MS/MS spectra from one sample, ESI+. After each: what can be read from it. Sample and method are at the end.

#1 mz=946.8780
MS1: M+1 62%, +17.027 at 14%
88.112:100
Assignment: Tentative composition C60H116NO6+. This scan alone may not settle the call. RT 17.6 min. Energy setting: 25.

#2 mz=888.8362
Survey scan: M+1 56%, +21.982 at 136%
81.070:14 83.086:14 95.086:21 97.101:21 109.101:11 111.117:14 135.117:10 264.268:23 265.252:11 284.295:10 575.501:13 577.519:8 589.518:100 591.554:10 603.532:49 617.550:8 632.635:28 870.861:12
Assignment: Low-mass fragments fit 135.117 C10H15+, 111.117 C8H15+, 109.101 C8H13+, 97.101 C7H13+, 95.086 C7H11+, 83.086 C6H11+, 81.070 C6H9+. No formula scored well. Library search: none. RT 17.7 min. Energy setting: 25.

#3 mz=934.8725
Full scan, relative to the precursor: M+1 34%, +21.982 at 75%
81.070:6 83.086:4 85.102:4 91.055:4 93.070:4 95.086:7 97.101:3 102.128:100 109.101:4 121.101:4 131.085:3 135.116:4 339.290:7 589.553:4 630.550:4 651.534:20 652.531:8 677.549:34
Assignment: Low-mass fragments fit 102.128 C6H16N+, 95.086 C7H11+, 81.070 C6H9+. No formula scored well. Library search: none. RT 17.6 min. Energy setting: 25.

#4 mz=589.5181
81.070:32[C6H9+] 83.086:95[C6H11+] 85.102:22[C6H13+] 95.086:41[C7H11+] 97.101:100[C7H13+] 107.086:7[C8H11+] 109.101:27[C8H13+] 111.117:52[C8H15+] 121.101:17[C9H13+] 123.117:13[C9H15+] 125.132:14[C9H17+] 135.117:15[C10H15+] 137.132:10[C10H17+] 149.132:9[C11H17+] 151.148:7[C11H19+] 163.148:6[C12H19+] 265.252:11[C18H33O+] 307.299:8[C21H39O+]
Assignment: Likely formula C38H70O5 ([M+H-H2O]+, ion C38H69O4+). Class: Glycerolipids. The spectrum may be mixed. RT 17.7 min. Energy setting: 25.

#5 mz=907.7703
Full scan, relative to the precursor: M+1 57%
81.070:1[C6H9+] 83.086:1[C6H11+] 95.086:1[C7H11+] 97.101:1[C7H13+] 109.101:1[C8H13+] 135.117:1[C10H15+] 265.252:1[C18H33O+] 577.518:1 597.481:1 599.501:2[C37H68NaO4+] 603.534:7 605.547:1[C37H74NaO4+] 623.499:1 625.515:12[C39H70NaO4+] 627.530:1 629.551:1 651.530:1 907.769:100[C57H104NaO6+ (precursor)]
Assignment: Tentative composition C57H104NaO6+. RT 17.7 min. Energy setting: 25.

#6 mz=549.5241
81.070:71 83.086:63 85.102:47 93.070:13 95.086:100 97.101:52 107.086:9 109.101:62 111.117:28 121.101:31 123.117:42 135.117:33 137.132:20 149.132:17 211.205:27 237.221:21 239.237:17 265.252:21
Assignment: Candidate ion formulas, none certain: C36H69O3+ 0.74. Assuming C36H69O3+: fragments: 239.237 C16H31O+, 237.221 C16H29O+, 211.205 C14H27O+, 149.132 C11H17+, 137.132 C10H17+, 135.117 C10H15+, 123.117 C9H15+, 121.101 C9H13+, 111.117 C8H15+, 109.101 C8H13+, 107.086 C8H11+, 97.101 C7H13+, 95.086 C7H11+, 93.070 C7H9+, 85.102 C6H13+, 83.086 C6H11+, 81.070 C6H9+. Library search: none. The spectrum may be mixed. RT 17.5 min. Energy setting: 25.

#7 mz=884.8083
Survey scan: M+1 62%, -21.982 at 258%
81.070:10[C6H9+] 83.086:6[C6H11+] 85.101:8[C6H13+] 95.086:14[C7H11+] 97.101:6[C7H13+] 107.086:5[C8H11+] 109.101:9[C8H13+] 121.101:8[C9H13+] 135.117:6[C10H15+] 240.268:9[C16H34N+] 313.275:8 339.289:23[C21H39O3+] 537.522:8 599.504:12[C39H67O4+] 601.517:19 606.548:5[C38H72NO4+] 627.534:100[C41H71O4+] 628.531:7[C40H70NO4+]
Assignment: Tentative composition C57H106NO5+. RT 17.8 min. Energy setting: 25.

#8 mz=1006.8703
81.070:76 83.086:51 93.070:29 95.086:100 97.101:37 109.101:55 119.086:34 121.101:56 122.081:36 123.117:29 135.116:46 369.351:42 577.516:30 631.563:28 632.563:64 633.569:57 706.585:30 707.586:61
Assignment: Tentative composition C65H114NO6+. Class: Glycerolipids. What was isolated is the M+2 isotope of that ion. RT 17.6 min. Energy setting: 25.

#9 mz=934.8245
81.070:7[C6H9+] 83.086:5[C6H11+] 85.102:4 91.055:4 93.070:4[C7H9+] 95.086:8[C7H11+] 97.101:4 102.128:100 109.101:5[C8H13+] 121.101:4[C9H13+] 135.117:4 339.289:8[C21H39O3+] 589.554:4 626.517:5 630.551:4 651.534:19[C43H71O4+] 652.531:9[C42H70NO4+] 677.548:36
Assignment: Tentative composition C61H108NO5+. Class: Glycerolipids. This scan alone may not settle the call. The spectrum may be mixed. RT 17.6 min. Energy setting: 25.

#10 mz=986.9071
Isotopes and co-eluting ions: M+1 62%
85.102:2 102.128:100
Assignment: Tentative composition C63H120NO6+. Class: Glycerolipids. RT 17.5 min. Energy setting: 25.

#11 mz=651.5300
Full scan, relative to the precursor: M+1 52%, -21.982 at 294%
79.055:9[C6H7+] 81.070:19[C6H9+] 83.086:11[C6H11+] 91.055:12[C7H7+] 93.070:12[C7H9+] 95.086:20[C7H11+] 97.101:8[C7H13+] 105.070:8[C8H9+] 107.086:8[C8H11+] 109.101:12[C8H13+] 119.086:10[C9H11+] 121.101:11[C9H13+] 131.085:10[C10H11+] 133.101:7[C10H13+] 135.117:9[C10H15+] 145.101:6[C11H13+] 265.252:7 651.533:100[C43H71O4+ (precursor)]
Assignment: Tentative composition C43H71O4+. RT 17.7 min. Energy setting: 25.

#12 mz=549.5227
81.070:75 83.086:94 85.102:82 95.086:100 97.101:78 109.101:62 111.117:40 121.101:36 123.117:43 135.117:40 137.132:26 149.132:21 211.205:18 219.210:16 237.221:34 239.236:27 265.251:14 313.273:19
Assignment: Candidate ion formulas, none certain: C36H69O3+ 0.91. Assuming C36H69O3+: fragments: 239.236 C16H31O+, 237.221 C16H29O+, 219.210 C16H27+, 211.205 C14H27O+, 149.132 C11H17+, 137.132 C10H17+, 135.117 C10H15+, 123.117 C9H15+, 121.101 C9H13+, 111.117 C8H15+, 109.101 C8H13+, 97.101 C7H13+, 95.086 C7H11+, 85.102 C6H13+, 83.086 C6H11+, 81.070 C6H9+. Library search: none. The spectrum may be mixed. RT 17.8 min. Energy setting: 25.

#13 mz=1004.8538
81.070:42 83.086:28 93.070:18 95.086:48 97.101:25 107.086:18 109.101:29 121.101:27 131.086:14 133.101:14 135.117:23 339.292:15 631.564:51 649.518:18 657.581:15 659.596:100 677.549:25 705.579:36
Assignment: Low-mass fragments fit 135.117 C10H15+, 133.101 C10H13+, 131.086 C10H11+, 121.101 C9H13+, 109.101 C8H13+, 107.086 C8H11+, 97.101 C7H13+, 95.086 C7H11+, 93.070 C7H9+, 83.086 C6H11+, 81.070 C6H9+. No formula scored well. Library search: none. RT 17.6 min. Energy setting: 25.

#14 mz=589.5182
81.070:20[C6H9+] 83.086:39[C6H11+] 85.102:14[C6H13+] 93.070:5[C7H9+] 95.086:26[C7H11+] 97.101:40[C7H13+] 107.086:4[C8H11+] 109.101:16[C8H13+] 111.117:21[C8H15+] 121.101:13[C9H13+] 123.117:7[C9H15+] 125.133:5[C9H17+] 135.117:14[C10H15+] 137.132:5[C10H17+] 149.132:6[C11H17+] 251.236:6[C17H31O+] 265.252:8[C18H33O+] 589.518:100[C38H69O4+ (precursor)]
Assignment: Tentative composition C38H69O4+. The spectrum may be mixed. RT 17.8 min. Energy setting: 25.

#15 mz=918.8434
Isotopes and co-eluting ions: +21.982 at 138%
81.070:68[C6H9+] 83.086:74[C6H11+] 85.102:57[C6H13+] 95.086:66[C7H11+] 97.101:69[C7H13+] 109.101:43[C8H13+] 111.117:36[C8H15+] 135.116:34[C10H15+] 227.179:30[C17H23+] 264.269:67[C18H34N+] 293.226:40[C22H29+] 311.237:100[C22H31O+] 312.240:62 339.288:31 552.508:52 578.519:77 589.552:45 590.556:78
Assignment: Tentative composition C58H112NO6+. This scan alone may not settle the call. RT 17.6 min. Energy setting: 25.

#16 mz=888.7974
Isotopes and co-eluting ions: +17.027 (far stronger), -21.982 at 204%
81.070:19[C6H9+] 83.086:12[C6H11+] 95.086:23[C7H11+] 97.101:13[C7H13+] 109.101:15[C8H13+] 121.101:13[C9H13+] 135.117:11[C10H15+] 284.294:12[C18H38NO+] 565.518:18[C36H69O4+] 577.517:20 579.533:15 589.518:100[C38H69O4+] 603.533:43[C39H71O4+] 606.630:14 615.533:18[C40H71O4+] 632.633:50[C42H82NO2+] 650.643:11[C42H84NO3+] 870.865:13
Assignment: Tentative composition C56H106NO6+. Class: Glycerolipids. This scan alone may not settle the call. RT 17.6 min. Energy setting: 25.

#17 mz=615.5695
79.055:12[C6H7+] 81.070:81[C6H9+] 83.086:85[C6H11+] 85.102:32[C6H13+] 93.070:21[C7H9+] 95.086:100[C7H11+] 97.101:80[C7H13+] 107.086:18[C8H11+] 109.101:59[C8H13+] 111.117:43[C8H15+] 121.101:38[C9H13+] 123.117:32[C9H15+] 125.132:11[C9H17+] 135.117:33[C10H15+] 137.132:16[C10H17+] 149.132:20[C11H17+] 264.268:11 339.289:15[C21H39O3+]
Assignment: Tentative composition C41H75O3+. The spectrum may be mixed. RT 17.8 min. Energy setting: 25.

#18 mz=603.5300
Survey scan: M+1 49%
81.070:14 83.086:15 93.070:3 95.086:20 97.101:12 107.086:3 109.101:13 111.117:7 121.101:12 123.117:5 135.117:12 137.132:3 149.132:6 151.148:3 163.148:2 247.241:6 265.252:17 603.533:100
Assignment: Low-mass fragments fit 163.148 C12H19+, 151.148 C11H19+, 149.132 C11H17+, 137.132 C10H17+, 135.117 C10H15+, 123.117 C9H15+, 121.101 C9H13+, 111.117 C8H15+, 109.101 C8H13+, 107.086 C8H11+, 97.101 C7H13+, 95.086 C7H11+, 93.070 C7H9+, 83.086 C6H11+, 81.070 C6H9+. Candidate ion formulas, none certain: C34H71N2O6+ 0.33. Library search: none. RT 17.7 min. Energy setting: 25.

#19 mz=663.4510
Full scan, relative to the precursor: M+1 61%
81.070:8[C6H9+] 83.086:22[C6H11+] 85.102:5[C6H13+] 93.070:3 95.086:9[C7H11+] 97.101:23[C7H13+] 109.101:5[C8H13+] 111.117:13[C8H15+] 121.101:3 123.117:3 125.133:3 135.117:2 383.140:2 439.202:20[C26H32O4P+] 495.265:100[C30H40O4P+ loss of C12H24] 551.327:72[C34H48O4P+ loss of C8H16] 607.390:42[C38H56O4P+ loss of C4H8] 663.449:9[C42H64O4P+ (precursor)]
Assignment: Likely Tris(2,4-di-tert-butylphenyl)phosphate, CC(C)(C)c1ccc(OP(=O)(Oc2ccc(C(C)(C)C)cc2C(C)(C)C)Oc2ccc(C(C)(C)C)cc2C(C)(C)C)c(C(C)(C)C)c1 or a close isomer (C42H63O4P, [M+H]+). Class: Organic phosphoric acids and derivatives. RT 17.7 min. Energy setting: 25.
Ranked candidates for C42H63O4P [M+H]+: Tris(2,4-di-tert-butylphenyl)phosphate, CC(C)(C)c1ccc(OP(=O)(Oc2ccc(C(C)(C)C)cc2C(C)(C)C)Oc2ccc(C(C)(C)C)cc2C(C)(C)C)c(C(C)(C)C)c1 (0.48); tris(3,5-ditert-butylphenyl) phosphate, CC(C)(C)c1cc(OP(=O)(Oc2cc(C(C)(C)C)cc(C(C)(C)C)c2)Oc2cc(C(C)(C)C)cc(C(C)(C)C)c2)cc(C(C)(C)C)c1 (0.04); none of these (0.48)

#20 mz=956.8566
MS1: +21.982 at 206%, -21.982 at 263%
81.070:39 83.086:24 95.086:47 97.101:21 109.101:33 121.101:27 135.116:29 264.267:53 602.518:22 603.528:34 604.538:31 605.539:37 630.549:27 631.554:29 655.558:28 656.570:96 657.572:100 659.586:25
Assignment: Tentative composition C61H112NO6+. What was isolated is the M+2 isotope of that ion. RT 17.6 min. Energy setting: 25.

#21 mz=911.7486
81.070:42[C6H9+] 83.086:31[C6H11+] 85.102:69[C6H13+] 95.086:45[C7H11+] 97.101:24[C7H13+] 109.101:34[C8H13+] 121.101:25[C9H13+] 317.283:24[C22H37O+] 537.523:29[C35H69O3+] 538.526:46 564.545:22 577.520:22[C37H69O4+] 627.531:42 628.537:70 629.548:22 638.558:25 653.548:40[C38H78KO5+] 654.552:100
Assignment: Tentative composition C56H104KO6+. Another ion of the same compound would help confirm this. The spectrum may be mixed. RT 17.7 min. Energy setting: 25.

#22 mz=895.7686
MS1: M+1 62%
81.070:3[C6H9+] 83.086:2[C6H11+] 85.102:4[C6H13+] 95.086:3[C7H11+] 97.101:2[C7H13+] 109.101:2[C8H13+] 121.101:2[C9H13+] 123.117:2[C9H15+] 135.117:2[C10H15+] 315.267:4 563.539:5 591.534:3 599.501:2[C37H68NaO4+] 611.498:2 613.518:6 625.519:2[C39H70NaO4+] 639.531:2[C40H72NaO4+] 895.773:100[C56H104NaO6+ (precursor)]
Assignment: Tentative composition C56H104NaO6+. RT 17.8 min. Energy setting: 25.

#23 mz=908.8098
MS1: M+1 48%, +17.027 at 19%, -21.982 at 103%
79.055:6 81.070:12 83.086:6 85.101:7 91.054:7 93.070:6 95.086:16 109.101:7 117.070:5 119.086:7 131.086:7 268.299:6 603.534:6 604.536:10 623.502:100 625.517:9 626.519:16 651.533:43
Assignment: Low-mass fragments fit 131.086 C10H11+, 119.086 C9H11+, 117.070 C9H9+, 109.101 C8H13+, 95.086 C7H11+, 93.070 C7H9+, 91.054 C7H7+, 85.101 C6H13+, 83.086 C6H11+, 81.070 C6H9+, 79.055 C6H7+. No formula scored well. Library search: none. RT 17.8 min. Energy setting: 25.

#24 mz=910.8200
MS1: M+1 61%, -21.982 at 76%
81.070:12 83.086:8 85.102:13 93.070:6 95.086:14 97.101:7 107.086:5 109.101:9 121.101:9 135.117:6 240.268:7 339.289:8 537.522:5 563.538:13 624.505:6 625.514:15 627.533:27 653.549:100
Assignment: The ion is C59H108NO5+. RT 17.8 min. Energy setting: 25.

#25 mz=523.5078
81.070:27[C6H9+] 83.086:21[C6H11+] 85.102:100[C6H13+] 95.086:51[C7H11+] 97.101:20[C7H13+] 99.117:13[C7H15+] 109.101:32[C8H13+] 111.117:13[C8H15+] 113.133:7[C8H17+] 123.117:19[C9H15+] 127.148:5[C9H19+] 137.132:10[C10H17+] 141.163:4[C10H21+] 151.148:4 184.073:20 185.077:6 211.205:22[C14H27O+] 239.236:16[C16H31O+]
Assignment: Tentative composition C34H67O3+. The spectrum may be mixed. RT 17.8 min. Energy setting: 25.

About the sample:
Source: Homo sapiens
Instrument: ABI Sciex 6600 TripleTOF
Run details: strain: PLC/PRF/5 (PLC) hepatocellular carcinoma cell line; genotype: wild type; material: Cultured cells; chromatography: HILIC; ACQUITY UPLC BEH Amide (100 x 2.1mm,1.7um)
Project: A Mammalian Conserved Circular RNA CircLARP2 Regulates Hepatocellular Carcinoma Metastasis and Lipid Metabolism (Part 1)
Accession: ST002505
